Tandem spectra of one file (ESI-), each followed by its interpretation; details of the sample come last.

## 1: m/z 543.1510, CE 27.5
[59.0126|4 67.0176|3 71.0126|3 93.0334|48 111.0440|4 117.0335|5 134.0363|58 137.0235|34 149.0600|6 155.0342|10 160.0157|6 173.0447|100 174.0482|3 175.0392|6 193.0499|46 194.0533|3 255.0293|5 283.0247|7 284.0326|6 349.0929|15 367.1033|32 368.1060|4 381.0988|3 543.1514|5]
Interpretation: Tentatively 4,5-Diferuloylquinic acid, COc1cc(C=CC(=O)OC2CC(O)(C(=O)O)CC(O)C2OC(=O)C=Cc2ccc(O)c(OC)c2)ccc1O or a related isomer (C27H28O12, [M-H]-). Class: Organooxygen compounds.
Peaks:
  134.0363: C8H6O2-•
  137.0235: C7H5O3-
  149.0600: C9H9O2-
  155.0342: C7H7O4-
  173.0447: C7H9O5-
  175.0392: C10H7O3-
  193.0499: C10H9O4-
  349.0929: C17H17O8- loss of C10H10O4
  367.1033: C17H19O9- loss of C10H8O3
  543.1514: precursor

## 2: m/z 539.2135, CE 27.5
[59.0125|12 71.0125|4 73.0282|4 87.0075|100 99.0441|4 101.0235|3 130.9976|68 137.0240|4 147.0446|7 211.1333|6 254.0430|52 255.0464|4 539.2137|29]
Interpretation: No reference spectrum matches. Ranked ion formulas (unconfirmed): C27H31N4O8- (score 0.13, explains 94%).

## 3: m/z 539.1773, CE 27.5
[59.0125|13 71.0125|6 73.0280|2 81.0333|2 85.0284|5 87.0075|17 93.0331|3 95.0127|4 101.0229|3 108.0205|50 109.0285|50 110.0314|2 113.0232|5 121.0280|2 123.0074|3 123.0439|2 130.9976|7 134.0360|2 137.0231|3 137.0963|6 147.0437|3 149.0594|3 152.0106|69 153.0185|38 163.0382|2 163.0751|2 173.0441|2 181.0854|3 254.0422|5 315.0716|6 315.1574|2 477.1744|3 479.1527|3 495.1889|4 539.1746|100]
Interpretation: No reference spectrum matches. Ranked ion formulas (unconfirmed): C26H27N4O9- (score 0.11, explains 97%). By mass alone: 108.0205 C4H2N3O-.

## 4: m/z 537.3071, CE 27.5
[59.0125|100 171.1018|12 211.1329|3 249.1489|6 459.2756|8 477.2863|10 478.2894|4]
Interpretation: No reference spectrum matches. Ranked ion formulas (unconfirmed): C30H41N4O5- (score 0.12, explains 88%). Mass differences fit C2H4O2 to 477.2863.

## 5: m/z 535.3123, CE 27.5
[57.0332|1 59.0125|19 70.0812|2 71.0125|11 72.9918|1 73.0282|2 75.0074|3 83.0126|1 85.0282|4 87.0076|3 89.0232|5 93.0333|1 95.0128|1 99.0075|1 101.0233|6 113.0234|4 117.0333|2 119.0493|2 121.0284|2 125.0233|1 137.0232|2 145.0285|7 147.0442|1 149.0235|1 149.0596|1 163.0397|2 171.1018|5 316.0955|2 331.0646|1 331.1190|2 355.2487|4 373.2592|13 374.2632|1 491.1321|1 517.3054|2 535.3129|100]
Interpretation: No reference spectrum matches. Ranked ion formulas (unconfirmed): C27H43N4O7- (score 0.19, explains 93%). Mass differences fit C6H10O5 to 373.2592, C6H12O6 to 355.2487.

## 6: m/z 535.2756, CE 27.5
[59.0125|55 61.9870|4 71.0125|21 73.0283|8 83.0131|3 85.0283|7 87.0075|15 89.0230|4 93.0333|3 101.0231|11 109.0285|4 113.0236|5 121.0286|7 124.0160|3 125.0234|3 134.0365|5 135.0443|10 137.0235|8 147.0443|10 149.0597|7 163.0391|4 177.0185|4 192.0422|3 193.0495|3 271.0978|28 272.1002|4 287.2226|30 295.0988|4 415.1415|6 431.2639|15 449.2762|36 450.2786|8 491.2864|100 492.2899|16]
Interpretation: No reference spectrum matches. Formula: undetermined. Mass differences fit CO2 to 491.2864, C3H2O3 to 449.2762.

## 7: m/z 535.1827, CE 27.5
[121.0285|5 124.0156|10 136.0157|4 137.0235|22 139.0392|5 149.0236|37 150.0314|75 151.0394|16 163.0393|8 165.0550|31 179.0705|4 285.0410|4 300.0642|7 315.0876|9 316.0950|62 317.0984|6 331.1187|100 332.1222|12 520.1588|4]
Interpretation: Tentative composition C26H31O12-.
Peaks:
  121.0285: C7H5O2-
  124.0156: C6H4O3-•
  137.0235: C7H5O3-
  139.0392: C7H7O3-
  149.0236: C8H5O3-
  150.0314: C8H6O3-•
  151.0394: C8H7O3-
  163.0393: C9H7O3-
  165.0550: C9H9O3-
  179.0705: C10H11O3-
  315.0876: C17H15O6-
  316.0950: C17H16O6-•
  331.1187: C18H19O6-

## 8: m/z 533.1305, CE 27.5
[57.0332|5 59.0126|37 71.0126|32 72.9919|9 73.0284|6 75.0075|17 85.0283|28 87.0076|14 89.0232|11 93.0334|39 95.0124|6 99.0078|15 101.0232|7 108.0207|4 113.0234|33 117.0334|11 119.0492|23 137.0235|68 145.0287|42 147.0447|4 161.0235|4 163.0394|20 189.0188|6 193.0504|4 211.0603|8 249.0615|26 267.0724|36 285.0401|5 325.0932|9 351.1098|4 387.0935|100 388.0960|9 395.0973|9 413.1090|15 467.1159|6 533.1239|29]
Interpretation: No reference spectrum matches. Ranked ion formulas (unconfirmed): C26H21N4O9- (score 0.13, explains 96%).

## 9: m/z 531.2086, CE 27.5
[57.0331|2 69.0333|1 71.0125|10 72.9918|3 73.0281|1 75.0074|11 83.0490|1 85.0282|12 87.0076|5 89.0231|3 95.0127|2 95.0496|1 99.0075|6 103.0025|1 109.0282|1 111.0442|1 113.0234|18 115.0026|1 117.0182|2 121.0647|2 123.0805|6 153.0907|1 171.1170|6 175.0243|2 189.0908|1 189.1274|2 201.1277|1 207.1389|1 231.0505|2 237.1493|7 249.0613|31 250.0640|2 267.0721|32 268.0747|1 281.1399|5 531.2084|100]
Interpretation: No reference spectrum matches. Ranked ion formulas (unconfirmed): C25H31N4O9- (score 0.17, explains 92%).

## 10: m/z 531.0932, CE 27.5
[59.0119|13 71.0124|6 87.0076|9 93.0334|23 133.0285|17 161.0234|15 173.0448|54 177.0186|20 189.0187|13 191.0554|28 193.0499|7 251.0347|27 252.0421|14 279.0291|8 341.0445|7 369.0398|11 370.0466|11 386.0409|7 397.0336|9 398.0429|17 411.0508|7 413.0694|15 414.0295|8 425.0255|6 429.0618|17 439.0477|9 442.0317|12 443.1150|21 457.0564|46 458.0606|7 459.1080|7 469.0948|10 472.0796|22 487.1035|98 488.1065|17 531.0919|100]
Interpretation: Tentative composition C28H19O11-.
Peaks:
  133.0285: C8H5O2-
  161.0234: C9H5O3-
  177.0186: C9H5O4-
  193.0499: C10H9O4-
  252.0421: C15H8O4-•
  429.0618: C24H13O8- loss of C4H6O3
  443.1150: C26H19O7- loss of C2O4
  457.0564: C25H13O9- loss of C3H6O2
  459.1080: C26H19O8- loss of C2O3
  472.0796: C26H16O9-•
  487.1035: C27H19O9- loss of CO2
  531.0919: precursor

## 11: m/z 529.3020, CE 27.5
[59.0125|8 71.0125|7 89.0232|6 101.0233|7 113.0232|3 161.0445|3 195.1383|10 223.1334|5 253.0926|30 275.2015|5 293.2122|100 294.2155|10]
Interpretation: Tentatively the lipid MGMG 18:3;O (C27H46O10, [M-H]-).
Peaks:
  195.1383: C12H19O2-
  223.1334: C13H19O3-
  253.0926: C9H17O8-
  275.2015: C18H27O2-
  293.2122: C18H29O3-

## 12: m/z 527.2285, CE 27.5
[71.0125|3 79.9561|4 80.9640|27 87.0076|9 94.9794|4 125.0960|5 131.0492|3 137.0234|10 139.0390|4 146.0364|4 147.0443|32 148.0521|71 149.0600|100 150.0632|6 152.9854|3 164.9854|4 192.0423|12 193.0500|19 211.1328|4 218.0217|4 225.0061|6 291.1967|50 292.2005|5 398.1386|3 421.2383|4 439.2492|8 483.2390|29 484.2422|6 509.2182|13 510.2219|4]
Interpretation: Tentative composition C29H35O9-.
Peaks:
  137.0234: C7H5O3-
  147.0443: C9H7O2-
  148.0521: C9H8O2-•
  149.0600: C9H9O2-
  192.0423: C10H8O4-•
  193.0500: C10H9O4-
  291.1967: C18H27O3-
  439.2492: C27H35O5- loss of C2O4
  483.2390: C28H35O7- loss of CO2
  509.2182: C29H33O8- loss of H2O

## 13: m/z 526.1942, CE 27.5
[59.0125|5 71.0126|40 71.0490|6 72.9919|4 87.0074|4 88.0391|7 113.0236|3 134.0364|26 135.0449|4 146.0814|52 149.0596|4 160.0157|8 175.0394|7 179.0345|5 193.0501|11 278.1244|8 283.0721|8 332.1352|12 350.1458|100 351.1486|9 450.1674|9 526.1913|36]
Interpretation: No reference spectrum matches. Formula: undetermined.

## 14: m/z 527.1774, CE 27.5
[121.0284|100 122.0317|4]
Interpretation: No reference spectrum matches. Ranked ion formulas (unconfirmed): C25H27N4O9- (score 0.17, explains 89%).

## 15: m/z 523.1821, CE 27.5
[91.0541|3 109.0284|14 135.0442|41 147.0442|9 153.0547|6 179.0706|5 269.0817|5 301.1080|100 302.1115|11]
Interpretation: C25H31O12-; most likely C23H28O10 as [M+CH3COO]-. No structure assigned.
Peaks:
  135.0442: C8H7O2-
  147.0442: C9H7O2-
  153.0547: C8H9O3-
  179.0706: C10H11O3-
  269.0817: C16H13O4-
  301.1080: C17H17O5-

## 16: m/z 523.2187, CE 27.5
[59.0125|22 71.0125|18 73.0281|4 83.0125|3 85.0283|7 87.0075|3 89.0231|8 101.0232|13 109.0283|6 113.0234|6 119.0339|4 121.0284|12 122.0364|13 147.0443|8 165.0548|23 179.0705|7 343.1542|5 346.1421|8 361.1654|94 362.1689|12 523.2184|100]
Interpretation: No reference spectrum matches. Formula: undetermined. Mass differences fit C6H10O5 to 361.1654. By mass alone: 122.0364 C5H4N3O-.
